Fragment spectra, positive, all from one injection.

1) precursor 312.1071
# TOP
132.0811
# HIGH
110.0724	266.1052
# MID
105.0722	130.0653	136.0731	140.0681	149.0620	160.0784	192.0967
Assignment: Tentative composition C14H18NO7+. Elutes at 36 s.
Peaks:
132.0811 C9H10N+
130.0653 C9H8N+

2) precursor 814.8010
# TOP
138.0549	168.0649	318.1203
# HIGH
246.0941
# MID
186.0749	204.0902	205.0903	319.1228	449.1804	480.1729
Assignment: Fragments with one fitting formula: 168.0649 C8H10NO3+, 138.0549 C7H8NO2+. Elutes at 174 s.

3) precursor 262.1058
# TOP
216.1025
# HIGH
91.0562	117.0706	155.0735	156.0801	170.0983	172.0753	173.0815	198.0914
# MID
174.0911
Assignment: C14H16NO4+; most likely C14H15NO4 as [M+H]+. No structure assigned. Elutes at 221 s.
Peaks:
216.1025 C13H14NO2+ (CH2O2 lost)
198.0914 C13H12NO+ (CH2O2 + H2O lost)
174.0911 C11H12NO+ (C3H4O3 lost)
173.0815 C8H13O4+ (C6H3N lost)
172.0753 C11H10NO+ (C3H6O3 lost)
156.0801 C11H10N+
155.0735 C11H9N+•
117.0706 C9H9+

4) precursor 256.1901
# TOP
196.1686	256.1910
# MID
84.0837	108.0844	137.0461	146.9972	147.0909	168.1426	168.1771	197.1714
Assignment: Tentative composition C14H26NO3+. Elutes at 224 s.
Peaks:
256.1910 precursor
196.1686 C12H22NO+ (C2H4O2 lost)

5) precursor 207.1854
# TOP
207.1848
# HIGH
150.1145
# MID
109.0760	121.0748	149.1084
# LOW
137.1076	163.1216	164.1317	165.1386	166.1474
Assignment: C13H23N2+; most likely C13H22N2 as [M+H]+. No structure assigned. Elutes at 227 s.
Peaks:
207.1848 precursor
165.1386 C10H17N2+ (C3H6 lost)
150.1145 C9H14N2+•
137.1076 C8H13N2+ (C5H10 lost)
109.0760 C6H9N2+ (C7H14 lost)

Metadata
Organism: Mus musculus
Mass spectrometer: impact
Material: caecum tissue
Extract: methanol-water (1:1)
Health: healthy
Method: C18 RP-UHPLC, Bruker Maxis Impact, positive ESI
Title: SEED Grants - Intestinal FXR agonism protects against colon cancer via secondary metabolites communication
